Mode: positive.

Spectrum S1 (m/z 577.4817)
81.075 2, 100.116 1, 111.082 2, 119.085 7 C9H11+, 120.090 2, 121.105 2, 133.063 5, 134.068 1, 179.180 2, 263.126 2, 264.123 2, 279.237 4, 391.357 7 C26H47O2+, 398.190 6, 405.350 2, 405.380 3, 411.177 2, 415.356 2, 419.382 3, 419.398 1, 425.350 3, 435.342 6, 435.362 2, 445.387 2, 447.355 2, 449.366 5 C28H49O4+, 463.382 1, 463.390 3, 478.192 12, 517.329 3, 523.435 2, 523.461 6, 532.281 33, 541.453 12, 559.470 70 C36H63O4+ loss of H2O, 577.481 100 C36H65O5+ precursor
Assignment: Tentative composition C36H65O5+. (p = 0.77). Eluted at 182 s.

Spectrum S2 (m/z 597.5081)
59.062 2, 100.109 4, 135.119 2, 191.169 2, 219.175 41 C15H23O+, 263.233 10, 265.219 2, 279.229 2, 281.246 17 C18H33O2+, 299.258 8 C18H35O3+, 301.220 5, 317.215 5, 317.264 20, 319.226 16 C20H31O3+, 330.257 3, 401.337 4, 404.350 4, 417.373 3, 431.397 4, 437.360 4, 526.461 4, 537.287 5, 537.326 2, 543.478 20 C36H63O3+ loss of 3 H2O, 544.471 20, 544.489 8, 544.498 2, 552.471 2, 561.486 40 C36H65O4+ loss of 2 H2O, 561.515 2, 562.487 100, 579.499 86 C36H67O5+ loss of H2O, 580.381 5, 580.487 13, 580.510 15, 597.509 58 C36H69O6+ precursor
Assignment: Tentative composition C36H69O6+. The call may need more than this one scan. (p = 0.51). Eluted at 182 s.

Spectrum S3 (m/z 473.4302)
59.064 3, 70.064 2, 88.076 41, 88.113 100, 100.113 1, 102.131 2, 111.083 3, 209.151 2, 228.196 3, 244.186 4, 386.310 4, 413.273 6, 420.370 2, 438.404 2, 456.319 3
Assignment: Ranked ion formulas (unconfirmed): C27H57N2O4+ 0.57. If C27H57N2O4+: main product ions: 88.113 C5H14N+, 88.076 C4H10NO+. Eluted at 178 s.

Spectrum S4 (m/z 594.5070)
100.111 2, 109.103 1, 121.104 1, 171.100 1, 245.231 2, 261.226 2, 265.216 3, 277.215 2, 279.230 7, 291.231 1, 293.245 2, 295.226 1, 305.243 1, 319.260 3, 321.278 2, 325.305 1, 391.351 7, 405.374 8 C27H49O2+, 417.358 2, 425.378 1, 431.343 1, 435.348 2, 447.343 2, 449.361 4, 461.357 1, 463.386 2, 477.395 6 C30H53O4+, 513.468 4, 523.453 9 C36H59O2+ loss of H9NO3, 531.447 1, 541.459 23 C36H61O3+ loss of 2 H2O + NH3, 557.693 3, 559.470 100 C36H63O4+ loss of H2O + NH3, 576.486 4, 577.482 52 C36H65O5+ loss of NH3, 594.501 34
Assignment: C36H68NO5+; most likely C36H64O5 as [M+NH4]+. No structure assigned. (p = 0.86). Eluted at 179 s.

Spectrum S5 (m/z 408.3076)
57.070 1, 81.020 9, 89.059 3, 94.027 3, 100.114 1, 113.141 1, 133.084 2, 136.070 1, 137.081 2, 149.023 48 C8H5O3+, 150.091 4 C9H12NO+, 164.101 4, 165.017 2, 165.113 4 C7H17O4+, 167.034 11 C8H7O4+, 178.115 3, 192.132 7, 195.123 9, 206.154 9 C13H20NO+, 220.167 3, 221.173 49 C11H25O4+, 222.182 6, 236.149 7, 248.159 5, 249.173 7, 250.177 64, 261.149 4, 266.171 32, 279.159 3 C16H23O4+, 309.160 3, 325.188 1, 362.311 16, 391.286 37 C24H39O4+ loss of NH3, 391.334 4, 406.290 22, 408.309 100 C24H42NO4+ precursor
Assignment: C24H42NO4+; most likely C24H38O4 as [M+NH4]+. No structure assigned. Class: Benzene and substituted derivatives. This scan alone may not settle the call. (p = 0.79). Eluted at 181 s.
Candidates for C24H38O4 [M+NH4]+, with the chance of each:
  Bis(2-ethylhexyl) terephthalate, CCCCC(CC)COC(=O)c1ccc(C(=O)OCC(CC)CCCC)cc1: 0.30
  bis(2-ethylhexyl) benzene-1,3-dicarboxylate, CCCCC(CC)COC(=O)c1cccc(C(=O)OCC(CC)CCCC)c1: 0.07
  dioctyl benzene-1,4-dicarboxylate, CCCCCCCCOC(=O)c1ccc(C(=O)OCCCCCCCC)cc1: 0.05
  bis(6-methylheptyl) benzene-1,3-dicarboxylate, CC(C)CCCCCOC(=O)c1cccc(C(=O)OCCCCCC(C)C)c1: 0.03
  dioctyl benzene-1,3-dicarboxylate, CCCCCCCCOC(=O)c1cccc(C(=O)OCCCCCCCC)c1: 0.03
  something else: 0.52

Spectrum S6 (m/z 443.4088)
69.068 3, 83.087 6 C6H11+, 88.122 4, 100.113 4, 101.114 4, 111.118 4, 121.102 4, 123.120 4, 125.135 4, 133.101 7 C10H13+, 135.115 5, 137.129 6, 155.108 4 C9H15O2+, 191.183 5, 193.158 6 C13H21O+, 217.197 4, 259.241 9, 263.232 3, 265.252 7, 273.264 3, 278.236 4, 279.262 3, 281.250 3, 283.271 12, 293.285 3, 309.207 5, 309.276 5, 323.231 20, 339.009 9, 371.365 5 C27H47+ loss of H8O4, 389.375 9 C27H49O+ loss of 3 H2O, 389.388 4, 407.388 100 C27H51O2+ loss of 2 H2O, 408.350 7, 425.390 12, 443.409 67 C27H55O4+ precursor
Assignment: Tentative composition C27H55O4+. (p = 0.80). Eluted at 176 s.
Candidates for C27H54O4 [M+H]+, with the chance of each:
  2,27-dihydroxyheptacosanoic acid, O=C(O)C(O)CCCCCCCCCCCCCCCCCCCCCCCCCO: 0.15
  cycloheptacosane-1,1,2,2-tetrol, OC1(O)CCCCCCCCCCCCCCCCCCCCCCCCCC1(O)O: 0.10
  18,21-dihydroxyheptacosanoic acid, CCCCCCC(O)CCC(O)CCCCCCCCCCCCCCCCC(=O)O: 0.06
  10,13-dihydroxyheptacosanoic acid, CCCCCCCCCCCCCCC(O)CCC(O)CCCCCCCCC(=O)O: 0.06
  something else: 0.63

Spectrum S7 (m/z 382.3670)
55.056 2, 59.062 1, 83.084 4, 83.088 1, 83.103 2, 84.079 3, 88.075 2, 88.114 5, 100.111 100 C6H14N+, 102.129 2, 197.130 2, 200.969 2, 222.073 3, 224.101 1, 239.141 1, 253.103 1, 281.150 2, 281.172 3, 298.185 3, 323.224 2, 340.159 2, 340.194 1, 382.365 53 C24H48NO2+ precursor
Assignment: Tentative composition C24H48NO2+. This scan alone may not settle the call. (p = 0.73). Eluted at 181 s.

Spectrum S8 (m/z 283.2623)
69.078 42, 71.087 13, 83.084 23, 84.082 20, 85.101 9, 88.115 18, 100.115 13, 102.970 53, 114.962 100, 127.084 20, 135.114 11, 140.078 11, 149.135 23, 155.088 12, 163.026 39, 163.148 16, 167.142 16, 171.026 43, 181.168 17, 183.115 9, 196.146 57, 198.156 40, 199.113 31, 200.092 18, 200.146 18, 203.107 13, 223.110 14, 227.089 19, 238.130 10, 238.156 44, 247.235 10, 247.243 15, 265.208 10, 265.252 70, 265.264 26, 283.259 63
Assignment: Mass differences fit H2O to 265.252, 2 H2O to 247.243. Low-mass fragments fit 85.101 C6H13+, 83.084 C6H11+, 71.087 C5H11+. Eluted at 176 s.

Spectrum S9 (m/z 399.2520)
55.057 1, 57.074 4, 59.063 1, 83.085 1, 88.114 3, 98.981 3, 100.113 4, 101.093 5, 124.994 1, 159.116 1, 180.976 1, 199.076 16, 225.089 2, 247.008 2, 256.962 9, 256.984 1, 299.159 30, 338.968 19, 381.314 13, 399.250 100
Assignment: Ion formula C18H40O7P+; adduct and structure open. This scan alone may not settle the call. Eluted at 178 s.

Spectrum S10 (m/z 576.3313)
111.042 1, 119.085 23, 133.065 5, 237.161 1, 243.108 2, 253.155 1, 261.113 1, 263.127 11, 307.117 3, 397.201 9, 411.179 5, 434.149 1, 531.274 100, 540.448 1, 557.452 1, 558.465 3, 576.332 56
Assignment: Mass differences fit C2H7N to 531.274. Low-mass fragments fit 119.085 C9H11+. Ranked ion formulas (unconfirmed): C28H51NO9P+ 0.17. Eluted at 179 s.

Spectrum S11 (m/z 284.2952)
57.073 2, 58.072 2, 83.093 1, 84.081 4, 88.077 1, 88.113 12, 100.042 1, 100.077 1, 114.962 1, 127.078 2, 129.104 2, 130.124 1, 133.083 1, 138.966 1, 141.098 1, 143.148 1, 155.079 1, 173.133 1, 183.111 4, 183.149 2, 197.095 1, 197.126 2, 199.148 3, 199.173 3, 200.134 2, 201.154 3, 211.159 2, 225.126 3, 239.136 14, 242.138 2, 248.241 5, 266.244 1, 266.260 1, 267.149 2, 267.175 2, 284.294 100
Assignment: Tentative composition C18H38NO+. Eluted at 180 s.

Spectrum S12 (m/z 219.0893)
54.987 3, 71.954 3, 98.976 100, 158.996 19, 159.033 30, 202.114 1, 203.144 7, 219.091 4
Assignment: Reads as metal adduct ion. (p = 0.71). Eluted at 183 s.

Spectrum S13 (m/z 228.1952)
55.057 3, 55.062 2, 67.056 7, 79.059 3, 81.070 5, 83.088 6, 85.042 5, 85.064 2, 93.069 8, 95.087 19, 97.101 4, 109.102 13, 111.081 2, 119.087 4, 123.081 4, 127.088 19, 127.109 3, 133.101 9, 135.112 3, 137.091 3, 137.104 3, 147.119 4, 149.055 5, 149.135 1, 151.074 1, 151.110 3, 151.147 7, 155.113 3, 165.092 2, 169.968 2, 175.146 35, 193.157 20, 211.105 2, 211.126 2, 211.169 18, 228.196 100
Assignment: Ion formula C13H26NO2+; adduct and structure open. Eluted at 180 s.

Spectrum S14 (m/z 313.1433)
59.061 3, 91.054 70 C7H7+, 100.111 3, 121.034 4, 122.065 2, 127.090 4, 149.022 100 C8H5O3+, 170.055 1, 205.086 40 C12H13O3+, 207.211 2, 239.078 2, 271.154 3, 296.210 7, 313.144 63 C19H21O4+ precursor
Assignment: [M+H]+ of C19H20O4; probably Benzyl butyl phthalate, CCCCOC(=O)c1ccccc1C(=O)OCc1ccccc1 or a near isomer. Class: Benzene and substituted derivatives. (p = 0.80). Eluted at 178 s.
Candidates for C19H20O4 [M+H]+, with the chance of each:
  Benzyl butyl phthalate, CCCCOC(=O)c1ccccc1C(=O)OCc1ccccc1: 0.44
  something else: 0.56

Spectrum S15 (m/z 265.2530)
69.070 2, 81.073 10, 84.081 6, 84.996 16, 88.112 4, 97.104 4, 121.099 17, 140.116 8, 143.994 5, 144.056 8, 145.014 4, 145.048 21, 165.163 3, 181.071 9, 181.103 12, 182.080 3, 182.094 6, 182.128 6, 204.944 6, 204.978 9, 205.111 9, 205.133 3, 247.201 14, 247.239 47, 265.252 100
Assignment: Unknown. Eluted at 180 s.

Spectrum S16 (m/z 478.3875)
59.064 3, 88.078 23, 88.113 93 C5H14N+, 155.142 4 C10H19O+, 165.091 3, 281.050 3, 391.250 2, 401.238 2, 418.187 6, 443.337 9, 450.194 17, 460.182 7, 460.365 9, 478.392 100 C29H52NO4+ precursor
Assignment: Tentative composition C29H52NO4+. Class: Steroids and steroid derivatives. This scan alone may not settle the call. (p = 0.86). Eluted at 177 s.

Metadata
Organism or sample type: Homo sapiens
Study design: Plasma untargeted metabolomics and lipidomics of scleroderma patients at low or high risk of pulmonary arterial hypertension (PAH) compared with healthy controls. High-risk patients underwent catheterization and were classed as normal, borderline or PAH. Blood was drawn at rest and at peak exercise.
This injection: clinical group: healthy control; material: plasma; treatment: rest; method: reversed-phase LC-MS, positive mode, QTOF
Project: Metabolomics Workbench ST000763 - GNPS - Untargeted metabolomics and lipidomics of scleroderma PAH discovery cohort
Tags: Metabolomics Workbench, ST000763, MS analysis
